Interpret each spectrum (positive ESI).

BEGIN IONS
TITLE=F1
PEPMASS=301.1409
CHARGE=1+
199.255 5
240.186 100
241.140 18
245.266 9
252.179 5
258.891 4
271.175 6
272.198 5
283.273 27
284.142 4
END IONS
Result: Tentative composition C16H22NaO4+. tR 16.8 min.

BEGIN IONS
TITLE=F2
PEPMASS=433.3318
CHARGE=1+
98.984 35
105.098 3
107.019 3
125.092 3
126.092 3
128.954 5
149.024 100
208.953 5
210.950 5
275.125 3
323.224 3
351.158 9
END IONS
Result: Tentative composition C27H45O4+. (p = 0.58). tR 16.9 min.
Possible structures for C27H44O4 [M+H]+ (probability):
- 16% 2-O-decyl 1-O-nonyl benzene-1,2-dicarboxylate, CCCCCCCCCCOC(=O)c1ccccc1C(=O)OCCCCCCCCC
- 84% none of these
Peaks:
- 149.024 = C8H5O3+

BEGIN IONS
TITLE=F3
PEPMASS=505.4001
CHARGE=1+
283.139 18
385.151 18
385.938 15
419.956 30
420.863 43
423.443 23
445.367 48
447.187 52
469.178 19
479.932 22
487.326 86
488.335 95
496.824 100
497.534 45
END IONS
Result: Tentative composition C30H53N2O4+. A better scan would help confirm this. Much of the strong signal is not assigned to this ion. tR 16.9 min.

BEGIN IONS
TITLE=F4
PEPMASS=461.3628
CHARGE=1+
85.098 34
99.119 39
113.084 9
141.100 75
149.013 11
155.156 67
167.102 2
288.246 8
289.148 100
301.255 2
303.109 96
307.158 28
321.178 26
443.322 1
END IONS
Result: Tentative composition C29H49O4+. A better scan would help confirm this. Much of the strong signal is not assigned to this ion. tR 16.9 min.

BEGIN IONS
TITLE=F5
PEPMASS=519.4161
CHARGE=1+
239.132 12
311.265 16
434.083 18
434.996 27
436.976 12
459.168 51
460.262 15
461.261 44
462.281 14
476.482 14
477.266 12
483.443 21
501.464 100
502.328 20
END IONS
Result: Tentative composition C31H55N2O4+. A better scan would help confirm this. tR 17.0 min.

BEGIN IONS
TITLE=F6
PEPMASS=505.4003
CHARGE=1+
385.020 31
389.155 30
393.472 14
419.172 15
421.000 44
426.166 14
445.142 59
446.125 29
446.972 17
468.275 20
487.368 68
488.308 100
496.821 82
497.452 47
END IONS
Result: Tentative composition C30H53N2O4+. A better scan would help confirm this. Much of the strong signal is not assigned to this ion. tR 17.1 min.

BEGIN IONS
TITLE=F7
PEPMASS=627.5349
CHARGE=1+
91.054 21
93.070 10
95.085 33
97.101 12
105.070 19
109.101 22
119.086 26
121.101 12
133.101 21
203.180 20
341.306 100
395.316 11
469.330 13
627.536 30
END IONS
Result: Tentative composition C41H71O4+. tR 17.3 min.
Peaks:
- 91.054 = C7H7+
- 93.070 = C7H9+
- 95.085 = C7H11+
- 97.101 = C7H13+
- 105.070 = C8H9+
- 109.101 = C8H13+
- 119.086 = C9H11+
- 121.101 = C9H13+
- 133.101 = C10H13+
- 203.180 = C15H23+
- 341.306 = C21H41O3+
- 395.316 = C24H43O4+
- 627.536 = precursor

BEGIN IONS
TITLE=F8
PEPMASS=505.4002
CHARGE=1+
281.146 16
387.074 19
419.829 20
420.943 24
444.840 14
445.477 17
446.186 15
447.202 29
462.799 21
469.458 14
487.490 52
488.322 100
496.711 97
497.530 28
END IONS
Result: Tentative composition C30H53N2O4+. A better scan would help confirm this. Much of the strong signal is not assigned to this ion. tR 17.3 min.

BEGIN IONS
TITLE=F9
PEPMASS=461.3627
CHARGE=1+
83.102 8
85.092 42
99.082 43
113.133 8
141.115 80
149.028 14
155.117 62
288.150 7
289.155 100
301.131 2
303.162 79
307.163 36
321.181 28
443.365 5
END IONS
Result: Tentative composition C29H49O4+. A better scan would help confirm this. Much of the strong signal is not assigned to this ion. tR 17.3 min.

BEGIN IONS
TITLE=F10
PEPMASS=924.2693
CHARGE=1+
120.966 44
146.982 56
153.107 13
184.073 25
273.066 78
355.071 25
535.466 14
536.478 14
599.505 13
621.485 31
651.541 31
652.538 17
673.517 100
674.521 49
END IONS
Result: Likely siloxane background ion. A better scan would help confirm this. (p = 0.93). tR 17.6 min.

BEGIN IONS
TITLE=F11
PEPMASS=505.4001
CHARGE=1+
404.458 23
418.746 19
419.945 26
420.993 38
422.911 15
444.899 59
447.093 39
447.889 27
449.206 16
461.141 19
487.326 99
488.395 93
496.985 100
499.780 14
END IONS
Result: Tentative composition C30H53N2O4+. A better scan would help confirm this. Much of the strong signal is not assigned to this ion. tR 17.7 min.

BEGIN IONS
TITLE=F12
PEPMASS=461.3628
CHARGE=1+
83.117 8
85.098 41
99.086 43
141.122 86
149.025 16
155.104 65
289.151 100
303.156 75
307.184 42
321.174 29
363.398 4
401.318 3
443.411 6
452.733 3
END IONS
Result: Composition C29H49O4+; not identified further. A better scan would help confirm this. Much of the strong signal is not assigned to this ion. tR 17.8 min.

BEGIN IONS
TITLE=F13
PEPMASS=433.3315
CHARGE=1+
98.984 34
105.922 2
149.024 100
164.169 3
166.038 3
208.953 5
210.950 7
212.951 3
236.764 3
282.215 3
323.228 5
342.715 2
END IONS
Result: Tentative composition C27H45O4+. (p = 0.58). tR 17.8 min.
Possible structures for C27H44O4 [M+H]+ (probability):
- 16% 2-O-decyl 1-O-nonyl benzene-1,2-dicarboxylate, CCCCCCCCCCOC(=O)c1ccccc1C(=O)OCCCCCCCCC
- 84% none of these
Peaks:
- 149.024 = C8H5O3+

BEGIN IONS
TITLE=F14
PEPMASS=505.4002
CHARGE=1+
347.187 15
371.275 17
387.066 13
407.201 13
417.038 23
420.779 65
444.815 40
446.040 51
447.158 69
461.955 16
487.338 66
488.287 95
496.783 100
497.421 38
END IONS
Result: Tentative composition C30H53N2O4+. A better scan would help confirm this. Much of the strong signal is not assigned to this ion. tR 17.9 min.

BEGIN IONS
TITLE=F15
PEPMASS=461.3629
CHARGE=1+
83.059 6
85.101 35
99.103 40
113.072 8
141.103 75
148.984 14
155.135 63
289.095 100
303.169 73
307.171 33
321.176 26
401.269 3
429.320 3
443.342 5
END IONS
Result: Composition C29H49O4+; not identified further. A better scan would help confirm this. Much of the strong signal is not assigned to this ion. tR 17.9 min.

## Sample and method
Organism: Homo sapiens
MS platform: LTQ Velos ETD
This injection: material: cerebrospinal fluid; clinical group: reference population, no known metabolic disease; method: LC-MS/MS lipidomics, positive mode
Project: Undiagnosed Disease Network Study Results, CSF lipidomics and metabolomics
